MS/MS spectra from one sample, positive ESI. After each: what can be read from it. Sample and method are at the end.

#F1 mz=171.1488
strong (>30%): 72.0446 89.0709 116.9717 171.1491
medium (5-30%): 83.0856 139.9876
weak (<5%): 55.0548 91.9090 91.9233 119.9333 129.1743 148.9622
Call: Tentatively 3-Cyclohexyl-1,1-dimethylurea, CN(C)C(=O)NC1CCCCC1 (C9H18N2O, [M+H]+). Eluted at 581 s.
Annotated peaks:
  171.1491 C9H19N2O+ (precursor)
  89.0709 C3H9N2O+ (loss of C6H10)
  83.0856 C6H11+ (loss of C3H8N2O)
  72.0446 C3H6NO+ (loss of C6H13N)
  55.0548 C4H7+ (loss of C5H12N2O)
Candidates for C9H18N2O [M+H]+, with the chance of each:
  3-Cyclohexyl-1,1-dimethylurea, CN(C)C(=O)NC1CCCCC1 (0.56)
  none of these (0.44)

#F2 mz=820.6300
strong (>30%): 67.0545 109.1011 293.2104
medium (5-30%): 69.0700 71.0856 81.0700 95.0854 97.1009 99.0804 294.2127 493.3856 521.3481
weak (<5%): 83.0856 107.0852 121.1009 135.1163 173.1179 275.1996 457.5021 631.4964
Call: Low-mass fragments fit 109.1011 C8H13+, 99.0804 C6H11O+, 97.1009 C7H13+, 95.0854 C7H11+, 81.0700 C6H9+, 71.0856 C5H11+, 69.0700 C5H9+, 67.0545 C5H7+. Eluted at 597 s.

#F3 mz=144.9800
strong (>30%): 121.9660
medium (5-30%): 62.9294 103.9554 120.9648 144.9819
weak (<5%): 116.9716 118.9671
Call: Reads as inorganic or metal-containing ion. Eluted at 598 s.

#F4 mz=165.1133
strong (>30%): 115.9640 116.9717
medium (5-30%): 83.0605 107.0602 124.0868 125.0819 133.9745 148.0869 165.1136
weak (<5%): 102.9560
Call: Tentative composition C8H13N4+. This scan alone may not settle the call. Some main peaks are unassigned, so the spectrum may be mixed. Eluted at 625 s.

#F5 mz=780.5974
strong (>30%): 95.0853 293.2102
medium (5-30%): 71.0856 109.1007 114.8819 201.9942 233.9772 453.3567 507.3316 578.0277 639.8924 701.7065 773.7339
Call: Low-mass fragments fit 109.1007 C8H13+, 95.0853 C7H11+, 71.0856 C5H11+. Eluted at 590 s.

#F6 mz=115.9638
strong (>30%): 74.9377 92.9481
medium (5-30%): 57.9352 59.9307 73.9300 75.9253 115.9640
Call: Reads as inorganic or metal-containing ion. Eluted at 597 s.

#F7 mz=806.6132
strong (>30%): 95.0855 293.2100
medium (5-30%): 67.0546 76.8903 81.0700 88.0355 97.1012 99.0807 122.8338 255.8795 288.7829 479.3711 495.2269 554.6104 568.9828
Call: Low-mass fragments fit 99.0807 C6H11O+, 97.1012 C7H13+, 95.0855 C7H11+, 81.0700 C6H9+, 67.0546 C5H7+. Eluted at 592 s.

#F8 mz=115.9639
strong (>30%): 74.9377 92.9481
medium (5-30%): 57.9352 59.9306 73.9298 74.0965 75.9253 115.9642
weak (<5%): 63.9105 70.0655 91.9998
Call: Reads as inorganic or metal-containing ion. Eluted at 628 s.

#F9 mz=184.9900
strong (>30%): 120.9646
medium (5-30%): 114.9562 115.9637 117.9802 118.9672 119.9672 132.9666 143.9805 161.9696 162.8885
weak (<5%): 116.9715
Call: Reads as inorganic or metal-containing ion. Eluted at 594 s.

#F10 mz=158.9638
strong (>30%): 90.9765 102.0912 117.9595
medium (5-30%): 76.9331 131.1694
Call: Reads as inorganic or metal-containing ion. Eluted at 613 s.

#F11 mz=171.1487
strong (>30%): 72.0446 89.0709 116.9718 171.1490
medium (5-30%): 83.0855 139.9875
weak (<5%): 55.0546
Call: Tentatively 3-Cyclohexyl-1,1-dimethylurea, CN(C)C(=O)NC1CCCCC1 (C9H18N2O, [M+H]+). Eluted at 612 s.
Annotated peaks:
  171.1490 C9H19N2O+ (precursor)
  89.0709 C3H9N2O+ (loss of C6H10)
  83.0855 C6H11+ (loss of C3H8N2O)
  72.0446 C3H6NO+ (loss of C6H13N)
  55.0546 C4H7+ (loss of C5H12N2O)
Candidates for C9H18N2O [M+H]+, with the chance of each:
  3-Cyclohexyl-1,1-dimethylurea, CN(C)C(=O)NC1CCCCC1 (0.57)
  none of these (0.43)

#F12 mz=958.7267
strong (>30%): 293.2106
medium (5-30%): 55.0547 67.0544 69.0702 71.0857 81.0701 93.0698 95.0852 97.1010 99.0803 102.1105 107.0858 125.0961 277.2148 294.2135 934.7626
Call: Tentative composition C55H101NNaO10+. Another ion of the same compound would help confirm this. Eluted at 608 s.
Annotated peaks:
  293.2106 C18H29O3+
  277.2148 C18H29O2+
  125.0961 C8H13O+
  107.0858 C8H11+
  99.0803 C6H11O+
  97.1010 C7H13+
  95.0852 C7H11+
  93.0698 C7H9+
  81.0701 C6H9+
  71.0857 C5H11+
  69.0702 C5H9+
  67.0544 C5H7+
  55.0547 C4H7+

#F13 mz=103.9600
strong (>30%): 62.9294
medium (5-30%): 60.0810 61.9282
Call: Reads as inorganic or metal-containing ion. This scan alone may not settle the call. Eluted at 585 s.

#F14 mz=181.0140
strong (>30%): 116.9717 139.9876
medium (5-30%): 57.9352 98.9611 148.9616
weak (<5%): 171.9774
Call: Reads as inorganic or metal-containing ion. Eluted at 602 s.

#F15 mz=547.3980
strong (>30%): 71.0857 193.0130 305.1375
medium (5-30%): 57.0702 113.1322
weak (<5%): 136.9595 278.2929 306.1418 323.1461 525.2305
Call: Ion C33H55O6+, likely [M+H]+ of C33H54O6; structure open. Likely class: Benzene and substituted derivatives. Eluted at 608 s.
Annotated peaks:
  305.1375 C17H21O5+
  193.0130 C9H5O5+
  113.1322 C8H17+
  71.0857 C5H11+
  57.0702 C4H9+
Candidates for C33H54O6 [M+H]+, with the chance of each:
  Tris(2-ethylhexyl)trimellitate, CCCCC(CC)COC(=O)c1ccc(C(=O)OCC(CC)CCCC)c(C(=O)OCC(CC)CCCC)c1 (0.30)
  tris(6-methylheptyl) benzene-1,2,4-tricarboxylate, CC(C)CCCCCOC(=O)c1ccc(C(=O)OCCCCCC(C)C)c(C(=O)OCCCCCC(C)C)c1 (0.12)
  trioctyl benzene-1,2,4-tricarboxylate, CCCCCCCCOC(=O)c1ccc(C(=O)OCCCCCCCC)c(C(=O)OCCCCCCCC)c1 (0.11)
  tris(2-ethylhexyl) benzene-1,2,3-tricarboxylate, CCCCC(CC)COC(=O)c1cccc(C(=O)OCC(CC)CCCC)c1C(=O)OCC(CC)CCCC (0.04)
  tris(6-methylheptyl) benzene-1,2,3-tricarboxylate, CC(C)CCCCCOC(=O)c1cccc(C(=O)OCCCCCC(C)C)c1C(=O)OCCCCCC(C)C (0.04)
  none of these (0.39)

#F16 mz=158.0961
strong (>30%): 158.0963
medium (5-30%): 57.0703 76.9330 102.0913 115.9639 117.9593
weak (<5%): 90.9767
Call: Reads as inorganic or metal-containing ion. This scan alone may not settle the call. Eluted at 601 s.

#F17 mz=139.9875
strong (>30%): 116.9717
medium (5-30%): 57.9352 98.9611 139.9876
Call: Reads as inorganic or metal-containing ion. Eluted at 581 s.

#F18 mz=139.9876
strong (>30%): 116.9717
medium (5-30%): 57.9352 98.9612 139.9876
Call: Reads as inorganic or metal-containing ion. Eluted at 611 s.

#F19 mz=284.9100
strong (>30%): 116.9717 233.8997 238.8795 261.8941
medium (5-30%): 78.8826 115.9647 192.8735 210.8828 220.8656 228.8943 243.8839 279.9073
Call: Reads as inorganic or metal-containing ion. Eluted at 620 s.

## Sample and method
Organism or sample type: Mus musculus
Acquired on: Q Exactive
Preparation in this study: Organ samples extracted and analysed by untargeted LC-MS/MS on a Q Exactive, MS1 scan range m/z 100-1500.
This injection: sex: female; material: thymus
Data set: ABX 3D Mouse Plates 22-28
